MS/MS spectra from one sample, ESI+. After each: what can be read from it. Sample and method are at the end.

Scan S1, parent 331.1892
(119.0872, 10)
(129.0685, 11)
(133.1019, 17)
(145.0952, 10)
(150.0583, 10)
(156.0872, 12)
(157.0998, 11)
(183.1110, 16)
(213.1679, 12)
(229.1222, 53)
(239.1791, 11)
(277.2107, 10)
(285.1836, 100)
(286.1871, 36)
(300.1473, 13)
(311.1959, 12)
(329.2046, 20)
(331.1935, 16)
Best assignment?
C20H27O4+; most likely C20H26O4 as [M+H]+. No structure assigned. Elutes at 428 s.

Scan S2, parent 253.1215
(83.0883, 8)
(105.0322, 100) [C7H5O+]
(105.0643, 6)
(106.0383, 12)
(119.0863, 6)
(133.0632, 38) [C9H9O+]
(134.1044, 12)
(141.0687, 7) [C11H9+]
(151.1273, 8)
(161.1216, 7)
(174.1454, 6)
(189.1591, 6)
(194.0819, 6)
(197.1017, 6)
(201.1603, 9)
(203.1787, 21)
(231.0397, 7)
(253.1236, 10)
Annotation?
Ion formula probably C17H17O2+. Estimated probability 0.83. Elutes at 424 s.

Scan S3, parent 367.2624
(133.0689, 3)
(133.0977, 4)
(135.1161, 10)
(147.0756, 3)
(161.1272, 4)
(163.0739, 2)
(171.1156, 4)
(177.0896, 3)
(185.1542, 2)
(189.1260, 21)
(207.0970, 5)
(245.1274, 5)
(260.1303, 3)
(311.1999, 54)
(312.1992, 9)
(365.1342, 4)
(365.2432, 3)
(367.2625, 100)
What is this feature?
Ion formula C25H35O2+; adduct and structure open. Elutes at 428 s.

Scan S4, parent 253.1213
(105.0319, 100) [C7H5O+]
(106.0361, 15)
(119.0877, 7)
(121.0654, 5)
(121.0974, 11)
(125.0455, 6)
(133.0625, 7)
(135.1136, 5)
(136.1237, 5)
(137.0407, 4)
(147.1177, 15)
(171.0457, 5)
(175.1499, 6)
(179.0895, 8)
(200.0983, 4)
(203.1812, 12)
(204.1853, 6)
(253.1201, 30) [C17H17O2+ precursor]
What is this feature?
Ion formula probably C17H17O2+. Estimated probability 0.57. Elutes at 425 s.

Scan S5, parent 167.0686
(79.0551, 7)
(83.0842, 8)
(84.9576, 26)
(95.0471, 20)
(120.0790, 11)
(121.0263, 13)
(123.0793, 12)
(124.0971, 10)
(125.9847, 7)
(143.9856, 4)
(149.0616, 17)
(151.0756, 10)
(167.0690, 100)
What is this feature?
Losses from the precursor: CO2 to 123.0793, C2H6O to 121.0263. No confident formula. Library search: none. Elutes at 415 s.

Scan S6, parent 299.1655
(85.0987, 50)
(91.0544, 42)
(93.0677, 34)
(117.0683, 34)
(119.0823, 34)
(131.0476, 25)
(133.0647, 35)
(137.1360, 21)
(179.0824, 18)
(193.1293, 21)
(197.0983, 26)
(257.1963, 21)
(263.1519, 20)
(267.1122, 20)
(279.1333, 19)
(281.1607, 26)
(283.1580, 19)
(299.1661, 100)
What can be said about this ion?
No confident formula. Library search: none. Elutes at 423 s.

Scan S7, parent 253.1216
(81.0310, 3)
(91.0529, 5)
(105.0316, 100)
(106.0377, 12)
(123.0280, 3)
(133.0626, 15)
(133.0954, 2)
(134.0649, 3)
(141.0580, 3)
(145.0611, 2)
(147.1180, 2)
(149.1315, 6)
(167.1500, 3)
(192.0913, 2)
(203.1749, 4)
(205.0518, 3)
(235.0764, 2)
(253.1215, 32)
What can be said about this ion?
Ion formula probably C17H17O2+. A better scan would help confirm this. Some main peaks are unassigned, so the spectrum may be mixed. Elutes at 426 s.

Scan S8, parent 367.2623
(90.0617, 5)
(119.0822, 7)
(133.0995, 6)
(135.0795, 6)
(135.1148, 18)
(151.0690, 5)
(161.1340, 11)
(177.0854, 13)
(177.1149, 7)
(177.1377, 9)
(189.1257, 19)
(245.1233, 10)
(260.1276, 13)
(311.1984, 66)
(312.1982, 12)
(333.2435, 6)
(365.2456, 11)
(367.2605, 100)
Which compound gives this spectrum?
Ion formula probably C25H35O2+. Elutes at 427 s.

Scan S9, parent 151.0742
(79.0532, 37) [C6H7+ (loss of C3H4O2)]
(81.0697, 12) [C6H9+ (loss of C3H2O2)]
(93.0685, 15) [C7H9+ (loss of C2H2O2)]
(97.9937, 9)
(107.0846, 21) [C8H11+ (loss of CO2)]
(108.0884, 7)
(128.0351, 13)
(132.0914, 10)
(133.0597, 7)
(133.0979, 13)
(139.0178, 9)
(151.0757, 100) [C9H11O2+ precursor]
Identity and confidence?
C9H11O2+; most likely C9H10O2 as [M+H]+. No structure assigned. A better scan would help confirm this. Estimated probability 0.80. Elutes at 415 s.
Ranked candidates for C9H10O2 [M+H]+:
4-ethylbenzoic-acid, CCc1ccc(C(=O)O)cc1: 11%
2,4-dimethylbenzoic acid, Cc1ccc(C(=O)O)c(C)c1: 3%
none of these: 86%

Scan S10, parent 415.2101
(91.0826, 4)
(119.0840, 100) [C9H11+]
(129.0540, 4) [C6H9O3+]
(129.0688, 4)
(133.0625, 5)
(135.0790, 25) [C9H11O+]
(194.1183, 5)
(248.1613, 4)
(251.1264, 4) [C14H19O4+]
(283.1325, 4)
(296.1472, 6)
(317.1372, 4)
(355.1215, 4)
(391.1368, 3)
(399.2683, 4)
(409.1641, 4)
(412.7852, 20)
(413.2898, 10)
Which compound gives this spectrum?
Ion formula probably C24H31O6+. Estimated probability 0.77. Elutes at 418 s.
Ranked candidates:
Dimethyldibenzylidene sorbitol, Cc1ccc(C2OC3COC(c4ccc(C)c(C)c4)OC3C(C(O)CO)O2)cc1C as [M+H]+: 13%
CCc1ccc(C2OC3COC(c4ccc(CC)cc4)OC3C(C(O)CO)O2)cc1 as [M+H]+: 10%
Schizandrin, COc1cc2c(c(OC)c1OC)-c1c(cc(OC)c(OC)c1OC)CC(C)(O)C(C)C2 as [M+H-H2O]+: 5%
Cc1ccc(C2OC3COC(c4ccc(C)cc4C)OC3C(C(O)CO)O2)c(C)c1 as [M+H]+: 3%
none of these: 69%

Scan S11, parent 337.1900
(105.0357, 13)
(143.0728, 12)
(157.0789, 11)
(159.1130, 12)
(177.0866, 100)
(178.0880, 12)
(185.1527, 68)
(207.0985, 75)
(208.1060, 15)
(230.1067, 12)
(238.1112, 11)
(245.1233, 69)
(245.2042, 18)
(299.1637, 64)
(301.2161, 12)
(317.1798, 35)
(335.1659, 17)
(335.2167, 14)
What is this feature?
Ion formula probably C21H25N2O2+. Some main peaks are unassigned, so the spectrum may be mixed. Elutes at 425 s.

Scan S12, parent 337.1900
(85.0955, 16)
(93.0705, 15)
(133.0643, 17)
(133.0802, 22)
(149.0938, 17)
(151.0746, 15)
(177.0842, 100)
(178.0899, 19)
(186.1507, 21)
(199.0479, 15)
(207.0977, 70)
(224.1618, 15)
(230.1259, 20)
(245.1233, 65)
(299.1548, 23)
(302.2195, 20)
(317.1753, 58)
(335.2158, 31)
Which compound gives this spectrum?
Ion formula probably C21H25N2O2+. Some main peaks are unassigned, so the spectrum may be mixed. Elutes at 424 s.

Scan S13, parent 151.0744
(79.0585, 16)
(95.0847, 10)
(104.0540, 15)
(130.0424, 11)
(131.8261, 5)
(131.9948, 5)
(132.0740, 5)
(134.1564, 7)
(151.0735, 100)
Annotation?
Ion formula probably C9H11O2+. A better scan would help confirm this. Elutes at 417 s.

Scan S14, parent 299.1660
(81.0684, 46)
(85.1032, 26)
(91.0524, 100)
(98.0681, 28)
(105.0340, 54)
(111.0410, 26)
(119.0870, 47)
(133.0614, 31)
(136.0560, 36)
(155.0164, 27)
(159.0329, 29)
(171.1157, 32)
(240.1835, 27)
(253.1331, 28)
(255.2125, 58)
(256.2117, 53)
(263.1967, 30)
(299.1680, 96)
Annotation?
No confident formula. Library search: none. Elutes at 426 s.

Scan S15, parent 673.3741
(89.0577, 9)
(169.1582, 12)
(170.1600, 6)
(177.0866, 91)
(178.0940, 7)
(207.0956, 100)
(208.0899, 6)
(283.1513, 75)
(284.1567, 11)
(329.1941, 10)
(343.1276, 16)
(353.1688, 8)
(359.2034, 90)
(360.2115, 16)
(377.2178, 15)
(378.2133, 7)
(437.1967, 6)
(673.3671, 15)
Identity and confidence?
Low-mass fragments fit 169.1582 C11H21O+. No confident formula. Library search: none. Elutes at 425 s.

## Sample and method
Organism listed for the study: Sediment community
Acquired on: maXis
This injection: extract: ethyl acetate; method: maXis; material: sediment extract
Project: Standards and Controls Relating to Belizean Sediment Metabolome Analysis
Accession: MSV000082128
